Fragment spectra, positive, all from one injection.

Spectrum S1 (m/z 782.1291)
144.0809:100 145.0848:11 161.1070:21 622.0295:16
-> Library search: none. No confident formula. Small ions: 161.1070 C10H13N2+, 144.0809 C10H10N+. Elutes at 181 s.

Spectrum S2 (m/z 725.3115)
86.0610:6[C4H8NO+] 173.0925:83[C7H13N2O3+] 174.0943:6 201.0892:12[C11H11N3O+•] 215.1024:20[C9H15N2O4+] 231.1344:92[C10H19N2O4+] 232.1401:10 305.1353:5[C12H21N2O7+] 333.1304:45[C13H21N2O8+] 334.1277:7 344.1823:19[C15H26N3O6+] 413.2017:5[C17H33O11+] 431.2134:17 432.2157:5 476.2265:38 477.2301:7 563.2552:100 564.2597:34 565.2578:6 605.2693:7[C25H41N4O13+] 606.2703:5[C22H44N3O16+] 622.0144:5 725.3083:12[C29H49N4O17+ (precursor)]
-> Best ion formula, uncertain: C29H49N4O17+. Elutes at 165 s.

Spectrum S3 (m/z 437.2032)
70.0654:27[C4H8N+] 72.0816:19[C4H10N+] 84.0453:8[C4H6NO+] 84.0787:11 86.1001:10 110.0712:51[C5H8N3+] 113.0713:14[C5H9N2O+] 116.0705:10[C5H10NO2+] 120.0806:11[C8H10N+] 129.1026:8[C6H13N2O+] 130.0873:8[C6H12NO2+] 143.1173:21[C7H15N2O+] 156.0768:11[C6H10N3O2+] 166.0576:10 195.0772:64[C9H11N2O3+] 199.1052:18 213.0931:8 215.1402:40[C10H19N2O3+] 216.1470:9 223.0711:100[C10H11N2O4+] 224.0750:12 227.1019:23 267.1093:10[C11H15N4O4+] 302.9793:9 356.1478:22[C18H20N4O4+•] 378.1459:17 396.1569:12 424.1475:9
-> Likely formula C20H28N4O7 ([M+H]+, ion C20H29N4O7+). This scan alone may not settle the call. Elutes at 189 s.

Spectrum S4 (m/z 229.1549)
70.0653:4[C4H8N+] 86.0979:11 116.0713:12[C5H10NO2+] 148.1124:4[C10H14N+ (CH7NO3 lost)] 166.1229:55[C10H16NO+ (CH5NO2 lost)] 167.1269:9 184.1333:100[C10H18NO2+ (CH3NO lost)] 185.1357:18
-> Likely formula C11H20N2O3 ([M+H]+, ion C11H21N2O3+). Class: Carboxylic acids and derivatives. Elutes at 182 s.

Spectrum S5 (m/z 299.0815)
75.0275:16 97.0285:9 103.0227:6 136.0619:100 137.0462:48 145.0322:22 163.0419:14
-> Ion formula C11H15N4O4S+; adduct and structure open. Elutes at 190 s.

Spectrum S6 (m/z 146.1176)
68.9838:5 69.0325:5 72.0818:6[C4H10N+ (C3H6O2 lost)] 84.0452:33[C4H6NO+ (C3H10O lost)] 84.0819:24[C5H10N+ (C2H6O2 lost)] 84.9606:37 87.0448:100[C4H7O2+ (C3H9N lost)] 98.9757:9 128.1079:6[C7H14NO+ (H2O lost)] 144.1026:7 146.1176:35[C7H16NO2+ (precursor)]
-> Ion formula C7H16NO2+; adduct and structure open. This scan alone may not settle the call. Elutes at 16 s.

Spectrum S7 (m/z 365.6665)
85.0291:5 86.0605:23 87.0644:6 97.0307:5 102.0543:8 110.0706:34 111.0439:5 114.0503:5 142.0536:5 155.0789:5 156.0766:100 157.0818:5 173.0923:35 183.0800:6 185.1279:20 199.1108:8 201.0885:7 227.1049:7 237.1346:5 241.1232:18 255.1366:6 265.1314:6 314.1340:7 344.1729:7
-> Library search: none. No confident formula. Small ions: 156.0766 C6H10N3O2+, 86.0605 C4H8NO+, 85.0291 C4H5O2+. Elutes at 30 s.

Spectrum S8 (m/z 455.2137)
116.0711:13[C5H10NO2+] 195.0766:72[C9H11N2O3+] 196.0798:8 223.0715:100[C10H11N2O4+] 224.0749:11 294.1457:9[C14H20N3O4+] 322.1389:7[C15H20N3O5+]
-> Best ion formula, uncertain: C20H31N4O8+. Another ion of the same compound would help confirm this. Elutes at 194 s.

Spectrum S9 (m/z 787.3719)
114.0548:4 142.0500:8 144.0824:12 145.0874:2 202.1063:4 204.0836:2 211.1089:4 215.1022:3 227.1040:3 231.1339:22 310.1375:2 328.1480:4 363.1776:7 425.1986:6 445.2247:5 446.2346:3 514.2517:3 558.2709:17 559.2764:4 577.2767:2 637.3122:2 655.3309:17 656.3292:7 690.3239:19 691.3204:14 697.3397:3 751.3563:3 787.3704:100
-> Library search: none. No confident formula. Precursor loses C5H8O4 to 655.3309. Small ions: 142.0500 C6H8NO3+, 114.0548 C5H8NO2+. Elutes at 182 s.

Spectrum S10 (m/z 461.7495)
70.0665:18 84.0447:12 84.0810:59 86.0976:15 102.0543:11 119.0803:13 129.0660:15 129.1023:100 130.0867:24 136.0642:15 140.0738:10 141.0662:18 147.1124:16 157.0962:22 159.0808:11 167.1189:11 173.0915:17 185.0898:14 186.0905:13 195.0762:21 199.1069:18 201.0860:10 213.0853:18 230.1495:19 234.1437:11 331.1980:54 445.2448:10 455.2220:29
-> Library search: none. No confident formula. Small ions: 167.1189 C9H15N2O+, 147.1124 C6H15N2O2+, 141.0662 C6H9N2O2+, 130.0867 C6H12NO2+, 129.0660 C5H9N2O2+, 84.0810 C5H10N+, 84.0447 C4H6NO+. Elutes at 188 s.

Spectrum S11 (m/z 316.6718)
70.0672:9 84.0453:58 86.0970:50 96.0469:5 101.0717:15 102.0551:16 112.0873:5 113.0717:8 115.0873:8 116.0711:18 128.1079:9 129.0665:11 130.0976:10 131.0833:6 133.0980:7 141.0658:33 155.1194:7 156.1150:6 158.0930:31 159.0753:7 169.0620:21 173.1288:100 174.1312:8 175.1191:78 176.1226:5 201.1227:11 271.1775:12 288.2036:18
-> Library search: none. No confident formula. Small ions: 116.0711 C5H10NO2+, 115.0873 C5H11N2O+, 113.0717 C5H9N2O+, 112.0873 C5H10N3+, 102.0551 C4H8NO2+, 101.0717 C4H9N2O+, 86.0970 C5H12N+. Elutes at 175 s.

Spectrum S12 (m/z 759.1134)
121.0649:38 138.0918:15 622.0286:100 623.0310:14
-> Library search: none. No confident formula. Small ions: 138.0918 C8H12NO+, 121.0649 C8H9O+. Elutes at 34 s.

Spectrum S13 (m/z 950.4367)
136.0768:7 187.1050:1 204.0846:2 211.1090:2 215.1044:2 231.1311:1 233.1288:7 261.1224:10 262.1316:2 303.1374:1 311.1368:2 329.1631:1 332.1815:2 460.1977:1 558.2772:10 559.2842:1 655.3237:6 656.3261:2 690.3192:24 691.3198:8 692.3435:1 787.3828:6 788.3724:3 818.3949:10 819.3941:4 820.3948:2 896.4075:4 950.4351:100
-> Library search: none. No confident formula. Precursor loses 3 H2O to 896.4075, C5H8O4 to 818.3949. Elutes at 197 s.

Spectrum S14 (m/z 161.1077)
91.0550:5[C7H7+ (C3H6N2 lost)] 103.0556:5 115.0545:16[C9H7+ (CH6N2 lost)] 117.0683:18 127.0555:5 143.0732:39[C10H9N+•] 144.0810:100[C10H10N+ (NH3 lost)] 145.0840:13 155.0606:6
-> [M+H]+ of C10H12N2, probably Tryptamine, NCCc1c[nH]c2ccccc12. Class: Indoles and derivatives. Elutes at 180 s.
Possible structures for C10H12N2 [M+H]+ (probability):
- 83% Tryptamine, NCCc1c[nH]c2ccccc12
- 17% other

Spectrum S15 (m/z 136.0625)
77.0398:4 82.0401:7[C3H4N3+ (C2H2N2 lost)] 91.0546:10 92.0245:13[C4H2N3+ (CH4N2 lost)] 93.0465:9 94.0414:13 103.0540:12 110.0341:23 119.0358:100[C5H3N4+ (NH3 lost)] 120.0379:8 121.0411:6 121.0652:7 136.0619:32[C5H6N5+ (precursor)]
-> Ion formula C5H6N5+; adduct and structure open. This scan alone may not settle the call. Elutes at 24 s.

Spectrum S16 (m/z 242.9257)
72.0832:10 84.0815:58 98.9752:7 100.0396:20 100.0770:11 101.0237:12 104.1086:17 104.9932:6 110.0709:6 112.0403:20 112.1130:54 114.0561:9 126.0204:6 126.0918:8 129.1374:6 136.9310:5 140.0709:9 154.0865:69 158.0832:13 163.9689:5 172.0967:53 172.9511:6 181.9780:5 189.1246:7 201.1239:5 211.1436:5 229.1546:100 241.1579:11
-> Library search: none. No confident formula. Elutes at 15 s.

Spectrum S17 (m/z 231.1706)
70.0652:9[C4H8N+] 72.0824:6 79.0560:4 84.0821:12 84.9605:7 86.0968:39[C5H12N+] 110.0713:8 116.0702:29[C5H10NO2+] 120.0852:5 166.1230:50[C10H16NO+ (CH7NO2 lost)] 167.1233:8 184.1326:100[C10H18NO2+ (CH5NO lost)] 185.1355:10
-> Likely formula C11H22N2O3 ([M+H]+, ion C11H23N2O3+). Class: Carboxylic acids and derivatives. This scan alone may not settle the call. Elutes at 179 s.

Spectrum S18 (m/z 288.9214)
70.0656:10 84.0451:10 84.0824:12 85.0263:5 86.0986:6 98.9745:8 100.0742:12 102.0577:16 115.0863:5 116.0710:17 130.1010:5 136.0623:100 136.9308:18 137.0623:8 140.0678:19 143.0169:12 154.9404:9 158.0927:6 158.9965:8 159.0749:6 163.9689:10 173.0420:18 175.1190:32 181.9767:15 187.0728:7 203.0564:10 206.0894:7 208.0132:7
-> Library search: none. No confident formula. Small ions: 84.0451 C4H6NO+, 70.0656 C4H8N+. Elutes at 15 s.

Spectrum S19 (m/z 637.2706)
70.0666:12 86.0606:5[C4H8NO+] 126.0564:5 133.0486:6 136.0763:97[C8H10NO+] 137.0786:9 205.1356:8 211.1095:6 227.1027:9[C10H15N2O4+] 233.1283:100[C13H17N2O2+] 234.1331:13 245.1134:90[C10H17N2O5+] 246.1155:15 261.1222:53 262.1226:12 275.1430:6[C20H19O+] 287.1260:10 303.1383:6[C21H19O2+] 315.1536:11 342.1642:36 343.1714:15 377.1563:98[C15H25N2O9+] 378.1613:16 474.2079:47[C20H32N3O10+] 475.2158:13[C20H33N3O10+•] 505.2305:32[C24H33N4O8+] 506.2307:13[C28H32N3O6+] 637.2700:26[C29H41N4O12+ (precursor)]
-> Likely formula C29H40N4O12 ([M+H]+, ion C29H41N4O12+). Class: Carboxylic acids and derivatives. Elutes at 170 s.

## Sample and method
Organism: Acinonyx jubatus
Mass spectrometer: maXis
Study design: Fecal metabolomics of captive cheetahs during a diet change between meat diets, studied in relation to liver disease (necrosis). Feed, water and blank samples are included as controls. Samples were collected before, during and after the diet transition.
This injection: method: C18 positive ESI maXis; health: unhealthy; material: feces; time: Day 13
Project: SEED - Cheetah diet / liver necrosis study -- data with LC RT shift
